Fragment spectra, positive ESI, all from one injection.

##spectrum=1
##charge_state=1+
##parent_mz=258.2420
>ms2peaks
[258.244,999] [C15H32NO2+ (precursor)]
[171.112,460]
[212.237,427] [C14H30N+ (loss of CH2O2)]
[73.029,285] [C3H5O2+]
[228.232,233] [C14H30NO+ (loss of CH2O)]
[240.232,181] [C15H30NO+ (loss of H2O)]
[170.108,152]
[198.136,103]
[240.146,89]
[95.086,82] [C7H11+]
ID: Ion C15H32NO2+, likely [M+H]+ of C15H31NO2; structure open. (p = 0.70). Retention time: 747 s.

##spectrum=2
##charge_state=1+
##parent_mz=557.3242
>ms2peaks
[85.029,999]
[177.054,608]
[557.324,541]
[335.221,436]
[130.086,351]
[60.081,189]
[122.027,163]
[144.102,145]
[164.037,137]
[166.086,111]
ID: Fragments with one fitting formula: 166.086 C9H12NO2+, 144.102 C7H14NO2+, 130.086 C6H12NO2+, 85.029 C4H5O2+. Possible markers: 85.029 (the acylcarnitine marker). Ranked ion formulas (unconfirmed): C28H49N2O7S+, score 0.25. Retention time: 745 s.

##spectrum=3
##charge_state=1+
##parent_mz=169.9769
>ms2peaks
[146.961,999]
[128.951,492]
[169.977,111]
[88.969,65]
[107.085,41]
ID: Likely inorganic or metal-containing ion. (p = 0.80). Retention time: 751 s.

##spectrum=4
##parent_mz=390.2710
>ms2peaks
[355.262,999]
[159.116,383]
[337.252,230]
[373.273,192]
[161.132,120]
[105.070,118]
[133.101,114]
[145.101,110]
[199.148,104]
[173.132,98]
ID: Fragments with one fitting formula: 173.132 C13H17+, 161.132 C12H17+, 159.116 C12H15+, 145.101 C11H13+, 133.101 C10H13+, 105.070 C8H9+. Retention time: 743 s.

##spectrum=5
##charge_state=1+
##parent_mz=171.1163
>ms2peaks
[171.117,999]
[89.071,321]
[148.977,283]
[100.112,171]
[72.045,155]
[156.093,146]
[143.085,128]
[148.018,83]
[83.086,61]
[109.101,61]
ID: Composition C13H15+; not identified further. May be an in-source fragment. Retention time: 737 s.

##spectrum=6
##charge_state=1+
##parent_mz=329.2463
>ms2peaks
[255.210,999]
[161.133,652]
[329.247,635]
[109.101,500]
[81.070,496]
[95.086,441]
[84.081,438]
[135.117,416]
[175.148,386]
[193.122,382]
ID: Fragments with one fitting formula: 161.133 C12H17+, 135.117 C10H15+, 109.101 C8H13+, 95.086 C7H11+, 84.081 C5H10N+, 81.070 C6H9+. Possible markers: 84.081 (lysine or pipecolate immonium). Retention time: 737 s.

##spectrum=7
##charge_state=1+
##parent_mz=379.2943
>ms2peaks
[255.174,999]
[72.081,543] [C4H10N+]
[185.096,360] [C13H13O+]
[70.066,321] [C4H8N+]
[326.247,320] [C22H32NO+ (loss of 2 H2O + NH3)]
[227.179,254]
[203.179,235] [C15H23+]
[344.258,185] [C22H34NO2+ (loss of H2O + NH3)]
[119.086,182] [C9H11+]
[171.080,157] [C12H11O+]
ID: Ion C22H39N2O3+, likely [M+H]+ of C22H38N2O3; structure open. (p = 0.87). Retention time: 746 s.

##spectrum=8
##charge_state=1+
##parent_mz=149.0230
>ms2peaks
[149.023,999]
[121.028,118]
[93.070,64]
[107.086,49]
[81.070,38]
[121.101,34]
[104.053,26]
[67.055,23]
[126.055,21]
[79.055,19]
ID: Composition C8H5O3+; not identified further. Retention time: 750 s.

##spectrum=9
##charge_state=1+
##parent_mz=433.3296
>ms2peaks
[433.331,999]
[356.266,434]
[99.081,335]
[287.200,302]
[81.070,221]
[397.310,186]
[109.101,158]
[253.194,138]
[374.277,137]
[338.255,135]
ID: Mass differences fit 2 H2O to 397.310. Fragments with one fitting formula: 109.101 C8H13+, 99.081 C6H11O+, 81.070 C6H9+. Retention time: 738 s.

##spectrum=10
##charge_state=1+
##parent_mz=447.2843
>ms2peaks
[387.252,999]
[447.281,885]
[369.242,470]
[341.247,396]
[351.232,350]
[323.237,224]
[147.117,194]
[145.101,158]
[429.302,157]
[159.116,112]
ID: Ranked ion formulas (unconfirmed): C25H39N2O5+, score 0.78. Assuming C25H39N2O5+: fragments: 387.252 C24H35O4+, 369.242 C24H33O3+, 351.232 C24H31O2+, 341.247 C23H33O2+, 323.237 C23H31O+, 159.116 C12H15+, 147.117 C11H15+, 145.101 C11H13+. Retention time: 749 s.

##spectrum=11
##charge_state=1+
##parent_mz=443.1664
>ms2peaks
[216.075,999] [C11H13NaO3+•]
[85.029,509] [C4H5O2+]
[443.166,405] [C22H28NaO8+ (precursor)]
[60.081,94]
[95.086,55] [C7H11+]
[109.101,43] [C8H13+]
[69.070,43] [C5H9+]
[217.082,42]
[83.086,41] [C6H11+]
ID: Tentatively C=CCc1cc(OC)c(OC(CO)C(O)c2cc(OC)c(O)c(OC)c2)c(OC)c1 or a related isomer (C22H28O8, [M+Na]+). (p = 0.51). Retention time: 747 s.
Candidates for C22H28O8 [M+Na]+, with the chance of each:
- C=CCc1cc(OC)c(OC(CO)C(O)c2cc(OC)c(O)c(OC)c2)c(OC)c1 (0.32)
- C=CCc1cc(OC)c(OC(CO)C(O)c2cc(O)c(OC)c(OC)c2)c(OC)c1 (in silico) (0.04)
- none of these (0.64)

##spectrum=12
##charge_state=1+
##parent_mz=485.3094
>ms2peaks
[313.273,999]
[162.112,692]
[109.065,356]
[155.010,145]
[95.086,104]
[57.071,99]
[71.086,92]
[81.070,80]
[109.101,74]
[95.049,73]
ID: Fragments with one fitting formula: 162.112 C7H16NO3+, 109.101 C8H13+, 109.065 C7H9O+, 95.086 C7H11+, 95.049 C6H7O+, 81.070 C6H9+. Retention time: 746 s.

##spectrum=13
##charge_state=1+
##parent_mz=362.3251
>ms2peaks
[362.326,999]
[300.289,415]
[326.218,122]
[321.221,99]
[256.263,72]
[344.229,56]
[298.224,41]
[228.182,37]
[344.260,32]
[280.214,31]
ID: Ranked ion formulas (unconfirmed): C20H44NO4+, score 0.36. Retention time: 739 s.

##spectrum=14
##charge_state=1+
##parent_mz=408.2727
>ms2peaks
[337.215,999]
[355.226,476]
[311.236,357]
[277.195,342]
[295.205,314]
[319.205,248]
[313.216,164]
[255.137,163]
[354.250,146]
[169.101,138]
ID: Fragments with one fitting formula: 169.101 C13H13+. Ranked ion formulas (unconfirmed): C23H38NO5+, score 0.35. Retention time: 751 s.

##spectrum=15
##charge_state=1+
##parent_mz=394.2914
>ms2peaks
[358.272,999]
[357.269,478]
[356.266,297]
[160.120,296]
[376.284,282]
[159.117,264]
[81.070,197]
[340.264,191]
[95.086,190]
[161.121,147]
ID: Fragments with one fitting formula: 159.117 C12H15+, 95.086 C7H11+, 81.070 C6H9+. Retention time: 744 s.

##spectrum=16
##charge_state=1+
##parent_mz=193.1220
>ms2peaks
[161.059,999]
[133.101,924] [C10H13+ (loss of C2H4O2)]
[133.065,567] [C9H9O+ (loss of C3H8O)]
[105.070,431] [C8H9+ (loss of C4H8O2)]
[193.122,394] [C12H17O2+ (precursor)]
[147.117,285] [C11H15+ (loss of CH2O2)]
[175.112,157] [C12H15O+ (loss of H2O)]
[135.044,95] [C8H7O2+ (loss of C4H10)]
[119.085,94] [C9H11+ (loss of C3H6O2)]
[175.147,94]
ID: Composition C12H17O2+; not identified further. (p = 0.99). Retention time: 739 s.

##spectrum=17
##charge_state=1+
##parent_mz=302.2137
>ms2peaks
[165.163,999] [C12H21+]
[109.101,433] [C8H13+]
[95.086,387] [C7H11+]
[189.164,384] [C14H21+]
[81.070,335] [C6H9+]
[83.086,286] [C6H11+]
[123.117,267] [C9H15+]
[69.071,233] [C5H9+]
[133.101,169] [C10H13+]
[274.147,157]
ID: Best ion formula, uncertain: C16H32NO2S+. (p = 0.81). Retention time: 738 s.

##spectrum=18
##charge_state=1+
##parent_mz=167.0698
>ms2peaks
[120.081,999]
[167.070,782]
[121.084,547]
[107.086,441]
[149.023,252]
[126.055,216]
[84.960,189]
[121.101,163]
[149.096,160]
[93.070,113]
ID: Mass differences fit C2H2O3 to 93.070. Fragments with one fitting formula: 126.055 C6H8NO2+, 107.086 C8H11+, 93.070 C7H9+. Retention time: 740 s.

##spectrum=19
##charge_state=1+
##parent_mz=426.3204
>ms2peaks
[355.262,999] [C24H35O2+ (loss of H9NO3)]
[159.117,226] [C12H15+]
[337.252,217] [C24H33O+ (loss of H11NO4)]
[373.273,209] [C24H37O3+ (loss of 2 H2O + NH3)]
[161.132,101] [C12H17+]
[319.242,77]
[173.132,73] [C13H17+]
[147.117,68] [C11H15+]
[145.101,67] [C11H13+]
[213.163,55] [C16H21+]
ID: Likely Muricholic acid, CC(CCC(=O)O)C1CCC2C3C(O)C(O)C4CC(O)CCC4(C)C3CCC12C (C24H40O5, [M+NH4]+). Class: Steroids and steroid derivatives. (p = 0.73). Retention time: 743 s.
Candidates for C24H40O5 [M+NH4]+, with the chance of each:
- Muricholic acid, CC(CCC(=O)O)C1CCC2C3C(O)C(O)C4CC(O)CCC4(C)C3CCC12C (0.73)
- CC(CCC(=O)O)C1CCC2C3C(O)CC4CC(O)CCC4(C)C3C(O)CC12C (0.05)
- none of these (0.22)

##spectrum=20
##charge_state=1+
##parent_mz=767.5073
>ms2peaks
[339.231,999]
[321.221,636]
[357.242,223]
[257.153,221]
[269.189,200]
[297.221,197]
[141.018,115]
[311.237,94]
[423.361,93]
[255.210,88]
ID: Fragments with one fitting formula: 141.018 C6H5O4+. Retention time: 748 s.

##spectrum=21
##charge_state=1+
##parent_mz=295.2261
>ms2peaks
[277.216,999] [C18H29O2+ (loss of H2O)]
[99.081,408] [C6H11O+]
[71.086,397] [C5H11+]
[81.070,389] [C6H9+]
[95.086,368] [C7H11+]
[151.112,339] [C10H15O+]
[121.101,302] [C9H13+]
[93.070,278] [C7H9+]
[107.086,260] [C8H11+]
[109.101,246] [C8H13+]
ID: Ion C18H31O3+, likely [M+H]+ of C18H30O3; structure open. Class: Fatty Acyls. (p = 0.95). Retention time: 749 s.

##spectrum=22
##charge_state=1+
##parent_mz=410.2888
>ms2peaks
[357.242,999] [C23H33O3+ (loss of 2 H2O + NH3)]
[339.231,519] [C23H31O2+ (loss of H9NO3)]
[321.221,204] [C23H29O+ (loss of H11NO4)]
[269.190,75]
[257.153,52]
[311.237,43] [C22H31O+ (loss of CH9NO4)]
[358.244,41]
ID: Ion C23H40NO5+, likely [M+NH4]+ of C23H36O5; structure open. Class: Steroids and steroid derivatives. (p = 0.89). Retention time: 737 s.
Candidates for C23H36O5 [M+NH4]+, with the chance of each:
- CC(CC(=O)O)C1CCC2C3C(O)CC4CC(=O)CCC4(C)C3CC(O)C12C (0.20)
- CC12CCC(=O)CC1CC(O)C1C2CC(O)C2(C)C(CCCC(=O)O)CCC12 (0.07)
- CC(CCC(=O)O)C1CCC2C3C(O)CC4CC(O)CCC4(C)C3CC3OC312 (0.06)
- 20,22-dihydrodigoxigenin, CC12CCC(O)CC1CCC1C2CC(O)C2(C)C(C3COC(=O)C3)CCC12O (0.04)
- none of these (0.63)

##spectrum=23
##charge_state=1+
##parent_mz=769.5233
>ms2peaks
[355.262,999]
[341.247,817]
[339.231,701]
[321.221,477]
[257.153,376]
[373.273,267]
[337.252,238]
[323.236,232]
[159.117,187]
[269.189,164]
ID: Fragments with one fitting formula: 159.117 C12H15+. Retention time: 740 s.

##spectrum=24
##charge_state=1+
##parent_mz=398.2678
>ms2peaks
[339.231,999] [C23H31O2+ (loss of C2H5NO)]
[321.221,376] [C23H29O+ (loss of C2H7NO2)]
[297.221,277] [C21H29O+]
[357.242,268] [C23H33O3+ (loss of C2H3N)]
[269.190,161] [C19H25O+]
[311.236,95] [C22H31O+ (loss of C3H5NO2)]
[179.106,91] [C11H15O2+]
[279.209,88]
[257.211,80] [C15H29O3+]
[303.210,65] [C23H27+ (loss of C2H9NO3)]
ID: Best ion formula, uncertain: C25H36NO3+. (p = 0.86). Retention time: 748 s.

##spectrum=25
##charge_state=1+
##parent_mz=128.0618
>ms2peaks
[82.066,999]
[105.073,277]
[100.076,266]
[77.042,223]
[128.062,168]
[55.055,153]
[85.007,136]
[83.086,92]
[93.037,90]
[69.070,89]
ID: Not annotated. Retention time: 745 s.

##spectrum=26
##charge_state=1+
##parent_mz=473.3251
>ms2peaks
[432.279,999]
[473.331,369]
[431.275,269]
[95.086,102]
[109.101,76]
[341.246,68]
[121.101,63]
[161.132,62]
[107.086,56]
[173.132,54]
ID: Best ion formula, uncertain: C29H45O5+. Some main peaks are unassigned, so the spectrum may be mixed. Retention time: 745 s.

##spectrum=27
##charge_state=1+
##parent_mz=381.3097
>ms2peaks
[363.300,999] [C22H39N2O2+ (loss of H2O)]
[70.066,760] [C4H8N+]
[334.273,432] [C21H36NO2+ (loss of CH5NO)]
[341.247,255]
[381.312,210] [C22H41N2O3+ (precursor)]
[346.273,193] [C22H36NO2+ (loss of H2O + NH3)]
[88.076,167] [C4H10NO+]
[58.066,156] [C3H8N+]
[81.070,148] [C6H9+]
[364.281,135]
ID: Ion C22H41N2O3+, likely [M+H]+ of C22H40N2O3; structure open. (p = 0.75). Retention time: 737 s.

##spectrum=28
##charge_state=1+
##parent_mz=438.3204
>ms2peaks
[385.274,999] [C25H37O3+ (loss of 2 H2O + NH3)]
[367.263,257] [C25H35O2+ (loss of H9NO3)]
[343.254,224]
[339.230,224]
[95.086,123] [C7H11+]
[89.060,117]
[342.250,106]
[119.086,75] [C9H11+]
[392.326,69]
[145.101,67] [C11H13+]
ID: Best ion formula, uncertain: C25H44NO5+. (p = 0.87). Retention time: 739 s.

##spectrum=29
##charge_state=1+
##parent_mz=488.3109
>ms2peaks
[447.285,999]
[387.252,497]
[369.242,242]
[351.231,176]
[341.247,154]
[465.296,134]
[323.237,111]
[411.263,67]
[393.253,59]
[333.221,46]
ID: Ranked ion formulas (unconfirmed): C27H42N3O5+, score 0.45. Retention time: 749 s.

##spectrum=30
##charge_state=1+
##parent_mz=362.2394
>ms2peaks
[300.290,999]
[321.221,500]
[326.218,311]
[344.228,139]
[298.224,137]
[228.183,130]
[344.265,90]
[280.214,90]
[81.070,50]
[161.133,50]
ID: Mass differences fit 2 H2O to 326.218, CH2O2 + H2O to 298.224. Retention time: 740 s.

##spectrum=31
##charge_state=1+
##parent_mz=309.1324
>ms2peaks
[231.101,999] [C14H15O3+ (loss of C2H6O3)]
[259.096,613] [C15H15O4+ (loss of CH6O2)]
[263.127,604] [C15H19O4+ (loss of CH2O2)]
[291.122,584] [C16H19O5+ (loss of H2O)]
[197.081,571] [C10H13O4+]
[217.085,556] [C13H13O3+ (loss of C3H8O3)]
[199.075,404] [C13H11O2+]
[81.070,378] [C6H9+]
[111.080,365] [C7H11O+]
[95.086,326] [C7H11+]
ID: Ion C16H21O6+, likely [M+H]+ of C16H20O6; structure open. (p = 0.80). Retention time: 744 s.
Candidates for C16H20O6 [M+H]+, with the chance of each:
- COC1=C(OC)C(=O)C(CC=C(C)CCC(=O)O)=C(C)C1=O (0.10)
- COC1=C(OC)C(=O)C(CCC2(C)CCC(=O)O2)=C(C)C1=O (0.07)
- COCC12C(=O)C(OC)=CC(=O)C1CC=C(C)C2CC(=O)O (0.05)
- none of these (0.78)

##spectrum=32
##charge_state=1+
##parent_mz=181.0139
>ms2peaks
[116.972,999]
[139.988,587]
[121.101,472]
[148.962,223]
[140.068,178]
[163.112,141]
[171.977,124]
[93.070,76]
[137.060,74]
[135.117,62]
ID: Unknown. Retention time: 741 s.

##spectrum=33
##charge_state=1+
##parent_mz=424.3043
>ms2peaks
[353.247,999] [C24H33O2+ (loss of H9NO3)]
[335.236,527] [C24H31O+ (loss of H11NO4)]
[371.257,364] [C24H35O3+ (loss of 2 H2O + NH3)]
[271.169,320]
[245.153,213]
[317.226,198]
[253.158,154]
[297.184,82]
[389.268,70] [C24H37O4+ (loss of H2O + NH3)]
[95.086,66] [C7H11+]
ID: [M+NH4]+ of C24H38O5; best candidate, uncertain: 7-Ketodeoxycholic acid, CC(CCC(=O)O)C1CCC2C3C(=O)CC4CC(O)CCC4(C)C3CC(O)C12C. Class: Steroids and steroid derivatives. (p = 0.66). Retention time: 740 s.
Candidates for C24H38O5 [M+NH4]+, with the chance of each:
- 7-Ketodeoxycholic acid, CC(CCC(=O)O)C1CCC2C3C(=O)CC4CC(O)CCC4(C)C3CC(O)C12C (0.66)
- none of these (0.34)

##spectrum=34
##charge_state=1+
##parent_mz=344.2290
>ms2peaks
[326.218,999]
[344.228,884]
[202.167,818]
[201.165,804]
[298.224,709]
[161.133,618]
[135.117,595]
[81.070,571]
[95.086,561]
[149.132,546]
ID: Mass differences fit H2O to 326.218, CH2O2 to 298.224. Fragments with one fitting formula: 161.133 C12H17+, 149.132 C11H17+, 135.117 C10H15+, 95.086 C7H11+. Retention time: 739 s.

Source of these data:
Organism or sample type: Mus musculus
Sample metadata: treatment: high-fat diet
Dataset: The effect of Hyperoside in High-fat Fed mus on Metabolism
Keywords: hyperin, intestinal flora, transcriptomics, metabolomics
Accession: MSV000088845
